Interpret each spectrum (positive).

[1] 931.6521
466.3294 100
294.3156 39 C20H40N+
312.3262 20 C20H42NO+
448.3186 17 C23H47NO5P+
84.0808 8 C5H10N+
155.0105 4 C3H8O5P+
98.9840 4 H4O4P+
69.0699 4
83.0858 3
Annotation: Ion formula probably C46H97N2O12P2+. Confidence 0.55. It comes off at 8.4 min.

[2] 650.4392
184.0734 100 C5H15NO4P+
86.0964 36 C5H12N+
124.9999 25 C2H6O4P+
60.0811 8 C3H10N+
650.4417 8 C33H65NO9P+ (precursor)
71.0730 4
Annotation: Likely the lipid PC 25:1;O (C33H65NO9P, [M]+). Confidence 0.70. It comes off at 8.4 min.

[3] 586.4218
104.1069 100 C5H14NO+
586.4218 36 C30H62NNaO6P+ (precursor)
86.0963 30 C5H12N+
124.9998 16
184.0732 15
60.0809 12 C3H10N+
71.0729 4
98.9839 4
Annotation: Likely the lipid LPC O-22:1 (C30H62NO6P, [M+Na]+). A better scan would help confirm this. Confidence 0.81. It comes off at 8.4 min.

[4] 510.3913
104.1070 100 C5H14NO+
86.0964 31 C5H12N+
510.3914 29 C26H57NO6P+ (precursor)
124.9999 17 C2H6O4P+
184.0734 16 C5H15NO4P+
60.0810 12 C3H10N+
71.0729 4
Annotation: C26H57NO6P+; most likely C26H56NO6P as [M+H]+. No structure assigned. Likely class: Glycerophospholipids. Confidence 0.91. It comes off at 8.4 min.

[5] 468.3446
62.0602 100 C2H8NO+
75.0441 60 C3H7O2+
98.9842 59 H4O4P+
425.3024 40 C21H46O6P+ loss of C2H5N
57.0701 39 C4H9+
71.0855 34 C5H11+
57.0337 19 C3H5O+
85.1013 19 C6H13+
327.3255 14 C21H43O2+
155.0103 11 C3H8O5P+
450.3344 8 C23H49NO5P+ loss of H2O
173.0208 7 C3H10O6P+
142.0263 5 C2H9NO4P+
468.3451 3 C23H51NO6P+ (precursor)
124.0156 3
407.2877 3
97.1014 3
Annotation: A weak lead: LPE O-18:0, C23H50NO6P, [M+H]+. Confidence 0.70. It comes off at 8.4 min.

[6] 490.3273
447.2844 100 C21H45NaO6P+ loss of C2H5N
490.3268 70 C23H50NNaO6P+ (precursor)
429.2725 31 C21H43NaO5P+ loss of C2H7NO
367.3155 11
91.0609 10
120.9661 9
165.0910 9 C10H13O2+
134.9155 4
253.9069 4
167.1340 4
121.8603 3
Annotation: Likely the lipid LPE O-18:0 (C23H50NO6P, [M+Na]+). Confidence 0.81. It comes off at 8.4 min.

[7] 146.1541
146.1541 100 C8H20NO+ (precursor)
123.9646 84
104.1071 57 C5H14NO+ loss of C3H6
86.0965 44 C5H12N+ loss of C3H8O
58.0654 41 C3H8N+ loss of C5H12O
100.1121 37 C6H14N+ loss of C2H6O
64.9274 33
121.9663 10
62.0602 7 C2H8NO+ loss of C6H12
91.0675 6
90.0913 6 C4H12NO+ loss of C4H8
57.0702 5 C4H9+ loss of C4H11NO
122.9701 4
62.9291 4
105.9540 4
114.1279 4 C7H16N+ loss of CH4O
100.0214 3
128.1436 3
Annotation: The ion is C8H20NO+. Possibly formed in the source. Confidence 1.00. It comes off at 8.5 min.

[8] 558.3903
104.1071 100 C5H14NO+
499.3159 64 C25H49NaO6P+ loss of C3H9N
558.3896 50 C28H58NNaO6P+ (precursor)
86.0965 31 C5H12N+
146.9817 12 C2H5NaO4P+
71.0731 4
60.0810 4
Annotation: C28H58NNaO6P+; most likely C28H58NO6P as [M+Na]+. No structure assigned. Confidence 0.99. It comes off at 8.5 min.

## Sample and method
Species: Homo sapiens
Acquired on: Q Exactive
Clinical group: cystic fibrosis
Treatment: before Trikafta
Data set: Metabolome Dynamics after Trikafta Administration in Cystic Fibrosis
